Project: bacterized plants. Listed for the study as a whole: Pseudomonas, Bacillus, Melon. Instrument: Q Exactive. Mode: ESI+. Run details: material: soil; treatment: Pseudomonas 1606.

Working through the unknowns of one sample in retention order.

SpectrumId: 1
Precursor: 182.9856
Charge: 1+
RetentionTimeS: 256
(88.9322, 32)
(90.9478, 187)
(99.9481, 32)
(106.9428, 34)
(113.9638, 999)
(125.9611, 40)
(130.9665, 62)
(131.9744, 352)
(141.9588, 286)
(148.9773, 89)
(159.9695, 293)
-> Likely inorganic or metal-containing ion. (p = 0.80)

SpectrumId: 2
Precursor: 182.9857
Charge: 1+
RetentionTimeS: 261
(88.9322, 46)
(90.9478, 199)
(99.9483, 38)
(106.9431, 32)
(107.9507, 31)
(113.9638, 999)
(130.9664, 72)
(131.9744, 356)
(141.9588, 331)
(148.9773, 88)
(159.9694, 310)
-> Likely inorganic or metal-containing ion. (p = 0.80)

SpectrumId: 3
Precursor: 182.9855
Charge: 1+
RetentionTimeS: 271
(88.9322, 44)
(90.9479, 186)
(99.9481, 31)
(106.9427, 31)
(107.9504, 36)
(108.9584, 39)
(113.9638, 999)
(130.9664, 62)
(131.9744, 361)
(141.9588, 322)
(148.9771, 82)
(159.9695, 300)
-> Likely inorganic or metal-containing ion. (p = 0.80)

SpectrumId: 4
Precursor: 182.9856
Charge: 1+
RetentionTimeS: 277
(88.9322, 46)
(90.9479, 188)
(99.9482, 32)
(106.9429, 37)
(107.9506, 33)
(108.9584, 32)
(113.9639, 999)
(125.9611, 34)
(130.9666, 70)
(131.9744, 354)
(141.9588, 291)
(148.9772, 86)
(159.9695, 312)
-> Likely inorganic or metal-containing ion. (p = 0.80)

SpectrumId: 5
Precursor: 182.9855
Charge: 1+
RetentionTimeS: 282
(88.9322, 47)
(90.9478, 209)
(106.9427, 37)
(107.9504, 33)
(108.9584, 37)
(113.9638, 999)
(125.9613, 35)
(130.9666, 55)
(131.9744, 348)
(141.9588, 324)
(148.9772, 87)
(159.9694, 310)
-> Likely inorganic or metal-containing ion. (p = 0.80)

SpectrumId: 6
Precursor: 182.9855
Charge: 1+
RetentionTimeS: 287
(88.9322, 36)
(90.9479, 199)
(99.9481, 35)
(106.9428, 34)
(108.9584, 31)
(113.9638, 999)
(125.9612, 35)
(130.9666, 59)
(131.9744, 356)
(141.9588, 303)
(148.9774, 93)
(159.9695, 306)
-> Likely inorganic or metal-containing ion. (p = 0.80)

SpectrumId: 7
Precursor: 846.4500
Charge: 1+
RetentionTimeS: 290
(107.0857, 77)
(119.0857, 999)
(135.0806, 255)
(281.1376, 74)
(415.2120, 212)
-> Small ions: 119.0857 C9H11+, 107.0857 C8H11+.

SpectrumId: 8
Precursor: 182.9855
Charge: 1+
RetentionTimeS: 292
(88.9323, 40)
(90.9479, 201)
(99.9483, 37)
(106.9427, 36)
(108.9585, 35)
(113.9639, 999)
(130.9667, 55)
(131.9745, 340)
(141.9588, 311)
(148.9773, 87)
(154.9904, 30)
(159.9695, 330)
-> Likely inorganic or metal-containing ion. (p = 0.80)

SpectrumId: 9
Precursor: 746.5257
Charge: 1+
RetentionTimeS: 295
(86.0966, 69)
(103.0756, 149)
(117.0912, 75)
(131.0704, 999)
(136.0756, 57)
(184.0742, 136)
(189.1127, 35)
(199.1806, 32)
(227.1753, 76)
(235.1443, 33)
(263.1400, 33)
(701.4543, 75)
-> Best ion formula, uncertain: C36H76NO14+. This scan alone may not settle the call. (p = 0.81).
Possible structures for C36H72O14 [M+NH4]+ (probability): CC(O)COC(C)COC(C)COC(C)COC(C)COC(C)COC(C)COC(C)COC(C)COC(C)COC(C)COC(C)C(=O)O (in silico) (0.07); CC(O)COC(C)COC(C)COC(C)COC(C)COC(C)COC(C)COC(C)COC(C)COC(C)COC(C)COCCC(=O)O (0.03); something else (0.90)
Peak assignments: 103.0756 C5H11O2+; 117.0912 C6H13O2+; 131.0704 C6H11O3+; 184.0742 C9H12O4+•

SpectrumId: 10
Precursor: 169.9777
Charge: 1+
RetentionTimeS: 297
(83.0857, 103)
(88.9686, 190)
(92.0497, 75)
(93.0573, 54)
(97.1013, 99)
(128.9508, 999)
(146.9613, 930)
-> Likely inorganic or metal-containing ion. (p = 0.80)

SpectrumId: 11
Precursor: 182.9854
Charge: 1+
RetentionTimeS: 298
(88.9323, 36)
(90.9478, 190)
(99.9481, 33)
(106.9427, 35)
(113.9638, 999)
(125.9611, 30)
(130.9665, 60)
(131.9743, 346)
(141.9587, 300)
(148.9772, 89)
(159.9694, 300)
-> Likely inorganic or metal-containing ion. (p = 0.80)

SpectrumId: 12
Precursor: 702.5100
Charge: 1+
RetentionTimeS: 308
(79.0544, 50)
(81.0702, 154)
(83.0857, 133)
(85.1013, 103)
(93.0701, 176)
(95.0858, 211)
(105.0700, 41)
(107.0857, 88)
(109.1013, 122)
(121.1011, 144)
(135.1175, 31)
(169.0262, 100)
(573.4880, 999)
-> [M+NH4]+ of C38H69O8P; a weak lead is CCC=CCC=CCC=CCCCCCCCC(=O)OC(COC(=O)CCCCCCCCCCCCCCC)COP(=O)(O)OC or something close to it. Likely class: Glycerophospholipids. (p = 0.61).
Possible structures for C38H69O8P [M+NH4]+ (probability): CCC=CCC=CCC=CCCCCCCCC(=O)OC(COC(=O)CCCCCCCCCCCCCCC)COP(=O)(O)OC (0.61); CCC=CCC=CCC=CCCCCCCCC(=O)OCC(COP(=O)(O)OC)OC(=O)CCCCCCCCCCCCCCC (in silico) (0.04); something else (0.35)
Peak assignments: 79.0544 C6H7+; 81.0702 C6H9+; 83.0857 C6H11+; 85.1013 C6H13+; 93.0701 C7H9+; 95.0858 C7H11+; 105.0700 C8H9+; 107.0857 C8H11+; 109.1013 C8H13+; 121.1011 C9H13+; 169.0262 C4H10O5P+; 573.4880 C37H65O4+

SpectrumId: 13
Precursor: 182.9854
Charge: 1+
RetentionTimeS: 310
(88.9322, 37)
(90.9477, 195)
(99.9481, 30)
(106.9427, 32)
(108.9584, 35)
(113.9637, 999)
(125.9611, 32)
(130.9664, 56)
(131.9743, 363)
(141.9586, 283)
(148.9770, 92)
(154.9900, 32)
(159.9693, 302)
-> Likely inorganic or metal-containing ion. (p = 0.80)

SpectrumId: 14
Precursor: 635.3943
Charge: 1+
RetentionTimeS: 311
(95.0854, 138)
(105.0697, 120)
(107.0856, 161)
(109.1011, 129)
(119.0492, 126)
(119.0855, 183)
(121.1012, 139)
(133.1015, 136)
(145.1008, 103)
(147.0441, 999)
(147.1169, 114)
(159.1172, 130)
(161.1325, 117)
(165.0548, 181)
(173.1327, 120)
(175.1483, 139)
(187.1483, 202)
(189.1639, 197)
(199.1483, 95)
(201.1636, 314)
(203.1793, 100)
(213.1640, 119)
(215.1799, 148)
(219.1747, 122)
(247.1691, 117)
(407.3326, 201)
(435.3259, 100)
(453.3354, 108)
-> [M+H]+ of C39H54O7; a weak lead is 3-O-Coumaroylarjunolic acid, CC1(C)CCC2(C(=O)O)CCC3(C)C(=CCC4C5(C)CC(O)C(OC(=O)C=Cc6ccc(O)cc6)C(C)(CO)C5CCC43C)C2C1 or something close to it. Likely class: Prenol lipids. (p = 0.51).
Possible structures for C39H54O7 [M+H]+ (probability): 3-O-trans-p-coumaroyltormentic acid, CC1CCC2(C(=O)O)CCC3(C)C(=CCC4C5(C)CC(O)C(OC(=O)C=Cc6ccc(O)cc6)C(C)(C)C5CCC43C)C2C1(C)O (0.17); 3-O-Coumaroylarjunolic acid, CC1(C)CCC2(C(=O)O)CCC3(C)C(=CCC4C5(C)CC(O)C(OC(=O)C=Cc6ccc(O)cc6)C(C)(CO)C5CCC43C)C2C1 (0.04); CC1(C)CCC2(C(=O)O)CCC3(C)C(=CCC4C5(C)CC(O)C(O)C(C)(COC(=O)C=Cc6ccc(O)cc6)C5CCC43C)C2C1 (0.04); 3-O-Coumaroylasiatic acid, CC1CCC2(C(=O)O)CCC3(C)C(=CCC4C5(C)CC(O)C(OC(=O)C=Cc6ccc(O)cc6)C(C)(CO)C5CCC43C)C2C1C (0.03); something else (0.72)
Peak assignments: 95.0854 C7H11+; 105.0697 C8H9+; 107.0856 C8H11+; 109.1011 C8H13+; 119.0492 C8H7O+; 119.0855 C9H11+; 121.1012 C9H13+; 133.1015 C10H13+; 145.1008 C11H13+; 147.0441 C9H7O2+; 147.1169 C11H15+; 159.1172 C12H15+; 161.1325 C12H17+; 165.0548 C9H9O3+; 173.1327 C13H17+; 175.1483 C13H19+; 187.1483 C14H19+; 189.1639 C14H21+; 199.1483 C15H19+; 201.1636 C15H21+; 203.1793 C15H23+; 213.1640 C16H21+; 215.1799 C16H23+; 219.1747 C15H23O+; 247.1691 C16H23O2+; 407.3326 C29H43O+; 435.3259 C30H43O2+; 453.3354 C30H45O3+

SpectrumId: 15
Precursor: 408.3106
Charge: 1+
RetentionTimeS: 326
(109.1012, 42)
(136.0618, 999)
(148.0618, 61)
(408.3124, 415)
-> C25H38N5+; most likely C25H37N5 as [M+H]+. No structure assigned. (p = 0.84).
Possible structures for C25H37N5 [M+H]+ (probability): C=C1CCC2C(C)(C)CCCC2(C)C1CCC(C)=CCn1cnc2ncnc(N)c21 (in silico) (0.07); CC(C)=CCCC(C)=CCCC(C)=CCCC(C)=CCn1cnc2ncnc(N)c21 (0.05); CC(=CCn1cnc2ncnc(N)c21)CCC1(C)C(C)CCC2(C)C(C)=CCCC21 (in silico) (0.04); CC(=CCn1cnc2ncnc(N)c21)CCC1(C)C2=CCCC(C)(C)C2CCC1C (in silico) (0.03); something else (0.81)
Peak assignments: 109.1012 C8H13+; 136.0618 C5H6N5+; 148.0618 C6H6N5+; 408.3124 precursor

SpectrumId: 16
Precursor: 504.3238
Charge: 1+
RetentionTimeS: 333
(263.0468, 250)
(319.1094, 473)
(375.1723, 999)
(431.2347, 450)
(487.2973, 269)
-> [M+NH4]+ of C29H43O4P; best candidate, uncertain: CC(C)(C)c1cc2c(c(C(C)(C)C)c1)OP(=O)(O)Oc1c(cc(C(C)(C)C)cc1C(C)(C)C)C2. (p = 0.63).
Possible structures for C29H43O4P [M+NH4]+ (probability): CC(C)(C)c1cc2c(c(C(C)(C)C)c1)OP(=O)(O)Oc1c(cc(C(C)(C)C)cc1C(C)(C)C)C2 (0.63); something else (0.37)
Peak assignments: 263.0468 C13H12O4P+; 319.1094 C17H20O4P+; 375.1723 C21H28O4P+; 431.2347 C25H36O4P+ (loss of C4H11N); 487.2973 C29H44O4P+ (loss of NH3)

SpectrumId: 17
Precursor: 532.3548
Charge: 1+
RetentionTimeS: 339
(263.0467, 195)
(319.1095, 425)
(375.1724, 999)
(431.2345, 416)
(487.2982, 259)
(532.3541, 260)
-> Tentative formulas, best first: C33H46N3O3+ 0.24.

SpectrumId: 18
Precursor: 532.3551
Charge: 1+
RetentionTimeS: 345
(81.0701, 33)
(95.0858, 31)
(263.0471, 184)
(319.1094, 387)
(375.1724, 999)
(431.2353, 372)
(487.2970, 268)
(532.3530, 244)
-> Losses from the precursor: C2H7N to 487.2970. Tentative formulas, best first: C33H46N3O3+ 0.21.

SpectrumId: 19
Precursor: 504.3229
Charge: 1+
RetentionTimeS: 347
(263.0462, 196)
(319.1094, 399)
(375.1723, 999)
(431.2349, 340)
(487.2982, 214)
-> [M+NH4]+ of C29H43O4P; best candidate, uncertain: CC(C)(C)c1cc2c(c(C(C)(C)C)c1)OP(=O)(O)Oc1c(cc(C(C)(C)C)cc1C(C)(C)C)C2. (p = 0.63).
Possible structures for C29H43O4P [M+NH4]+ (probability): CC(C)(C)c1cc2c(c(C(C)(C)C)c1)OP(=O)(O)Oc1c(cc(C(C)(C)C)cc1C(C)(C)C)C2 (0.63); something else (0.37)
Peak assignments: 263.0462 C13H12O4P+; 319.1094 C17H20O4P+; 375.1723 C21H28O4P+; 431.2349 C25H36O4P+ (loss of C4H11N); 487.2982 C29H44O4P+ (loss of NH3)
